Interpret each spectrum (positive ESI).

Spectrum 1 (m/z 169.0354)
strong (>30%): 169.035 [C5H5N4O3+ precursor]
medium (5-30%): 126.030 [C4H4N3O2+] 141.040 [C4H5N4O2+] 152.009
weak (<5%): 55.030 70.041 83.930 98.035 [C3H4N3O+] 99.019 [C3H3N2O2+] 100.112 109.076 119.951 124.087 124.112 125.107 128.019 140.131 142.044 144.040 146.029 147.945 151.048 152.032 163.977
[M+H]+ of C5H4N4O3; best candidate, uncertain: Uric acid, O=c1[nH]c(=O)c2[nH]c(O)nc2[nH]1. A better scan would help confirm this. (p = 0.54). Eluted at 0.3 min.
Candidates for C5H4N4O3 [M+H]+, with the chance of each: 54% Uric acid, O=c1[nH]c(=O)c2[nH]c(O)nc2[nH]1; 3% 2,4-dihydro-1H-pyrazolo[4,3-d]pyrimidine-3,5,7-trione, O=c1[nH]c(=O)c2[nH][nH]c(=O)c2[nH]1; 43% not listed

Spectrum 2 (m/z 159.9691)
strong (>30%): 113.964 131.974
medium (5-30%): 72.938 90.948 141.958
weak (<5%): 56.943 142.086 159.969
Likely inorganic or metal-containing ion. (p = 0.80). Eluted at 0.3 min.

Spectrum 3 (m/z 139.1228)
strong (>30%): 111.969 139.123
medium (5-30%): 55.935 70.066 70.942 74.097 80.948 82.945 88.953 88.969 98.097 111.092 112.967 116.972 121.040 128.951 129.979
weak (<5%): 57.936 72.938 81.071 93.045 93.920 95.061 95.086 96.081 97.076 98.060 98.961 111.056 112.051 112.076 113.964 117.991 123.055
Tentative composition C8H15N2+. This spectrum alone may not be enough to confirm it. Much of the strong signal is not assigned to this ion. Eluted at 0.3 min.

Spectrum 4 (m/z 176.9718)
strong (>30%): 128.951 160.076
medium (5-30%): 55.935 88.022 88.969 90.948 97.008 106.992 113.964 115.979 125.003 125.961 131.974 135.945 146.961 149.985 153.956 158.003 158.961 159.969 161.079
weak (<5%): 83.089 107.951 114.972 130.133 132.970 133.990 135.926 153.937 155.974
Likely iron adduct ion: FeC3H7NO4+. (p = 0.90). Eluted at 0.4 min.

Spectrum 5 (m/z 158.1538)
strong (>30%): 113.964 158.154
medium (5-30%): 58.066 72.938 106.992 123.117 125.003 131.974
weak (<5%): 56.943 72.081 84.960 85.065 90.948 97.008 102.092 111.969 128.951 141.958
Composition C9H20NO+; not identified further. A better scan would help confirm this. Eluted at 0.3 min.

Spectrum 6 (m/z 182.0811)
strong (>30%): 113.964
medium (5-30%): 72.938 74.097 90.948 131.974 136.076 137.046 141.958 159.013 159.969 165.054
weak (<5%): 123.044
Composition C9H12NO3+; not identified further. Much of the strong signal is not assigned to this ion. Eluted at 0.3 min.

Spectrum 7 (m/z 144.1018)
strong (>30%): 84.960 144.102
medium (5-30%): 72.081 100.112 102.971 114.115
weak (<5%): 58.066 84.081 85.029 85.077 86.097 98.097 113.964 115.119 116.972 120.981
Tentative composition C7H14NO2+. Eluted at 0.3 min.

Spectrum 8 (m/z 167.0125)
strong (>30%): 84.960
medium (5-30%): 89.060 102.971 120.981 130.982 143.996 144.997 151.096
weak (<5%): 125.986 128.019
Likely inorganic or metal-containing ion. (p = 0.80). Eluted at 0.4 min.

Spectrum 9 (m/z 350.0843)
strong (>30%): 174.052 [C8H9NNaO2+] 350.084 [C14H17NNaO8+ precursor]
medium (5-30%): 80.948 175.056
weak (<5%): 222.786 289.789
Likely Acetaminophen glucuronide, CC(=O)Nc1ccc(OC2OC(C(=O)O)C(O)C(O)C2O)cc1 or a close isomer (C14H17NO8, [M+Na]+). Likely class: Organooxygen compounds. (p = 0.74). Eluted at 0.4 min.
Candidates for C14H17NO8 [M+Na]+, with the chance of each: 74% Acetaminophen glucuronide, CC(=O)Nc1ccc(OC2OC(C(=O)O)C(O)C(O)C2O)cc1; 6% CC(=O)Nc1ccccc1OC1OC(C(=O)O)C(O)C(O)C1O; 20% not listed

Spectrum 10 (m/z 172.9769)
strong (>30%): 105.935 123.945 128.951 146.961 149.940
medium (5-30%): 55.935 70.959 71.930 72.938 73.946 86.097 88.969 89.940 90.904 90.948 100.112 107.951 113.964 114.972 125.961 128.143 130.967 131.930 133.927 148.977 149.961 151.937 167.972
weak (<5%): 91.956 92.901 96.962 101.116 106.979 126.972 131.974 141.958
Likely inorganic or metal-containing ion. (p = 0.80). Eluted at 0.4 min.

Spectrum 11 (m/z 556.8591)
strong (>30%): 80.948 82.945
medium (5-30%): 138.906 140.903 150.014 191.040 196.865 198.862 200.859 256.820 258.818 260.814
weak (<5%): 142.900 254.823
Likely inorganic or metal-containing ion. (p = 0.80). Eluted at 0.2 min.

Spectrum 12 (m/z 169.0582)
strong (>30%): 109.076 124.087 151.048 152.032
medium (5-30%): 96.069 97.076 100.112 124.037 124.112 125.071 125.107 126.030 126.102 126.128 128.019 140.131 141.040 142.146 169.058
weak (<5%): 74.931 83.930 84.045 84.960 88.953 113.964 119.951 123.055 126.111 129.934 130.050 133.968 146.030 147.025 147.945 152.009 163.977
[M+Na]+ of C5H10N2O3: Glutamine, NC(=O)CCC(N)C(=O)O. Eluted at 0.3 min.

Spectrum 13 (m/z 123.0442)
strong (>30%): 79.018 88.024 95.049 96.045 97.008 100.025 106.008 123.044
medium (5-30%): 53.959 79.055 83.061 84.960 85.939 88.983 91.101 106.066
Tentative composition C7H7O2+. Eluted at 0.4 min.

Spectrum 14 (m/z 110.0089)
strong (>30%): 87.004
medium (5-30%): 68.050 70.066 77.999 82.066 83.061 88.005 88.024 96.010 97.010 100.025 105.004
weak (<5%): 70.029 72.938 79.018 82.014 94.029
Likely magnesium adduct ion: MgC3H4NO2+. (p = 0.94). Eluted at 0.4 min.

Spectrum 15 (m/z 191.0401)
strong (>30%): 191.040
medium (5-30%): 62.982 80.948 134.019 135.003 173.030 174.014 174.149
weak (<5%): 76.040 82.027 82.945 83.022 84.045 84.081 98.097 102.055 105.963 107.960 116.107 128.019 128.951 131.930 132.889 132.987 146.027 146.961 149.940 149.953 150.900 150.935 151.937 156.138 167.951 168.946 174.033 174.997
Precursor loses NH3 to 174.014, H2O to 173.030. Formula: undetermined. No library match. Eluted at 0.3 min.

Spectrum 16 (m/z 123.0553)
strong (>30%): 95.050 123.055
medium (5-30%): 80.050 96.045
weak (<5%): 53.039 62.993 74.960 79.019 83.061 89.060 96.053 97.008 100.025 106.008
Composition C6H7N2O+; not identified further. Eluted at 0.3 min.

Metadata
Organism or sample type: Homo sapiens
Instrument: Q Exactive
Material: blood plasma
Data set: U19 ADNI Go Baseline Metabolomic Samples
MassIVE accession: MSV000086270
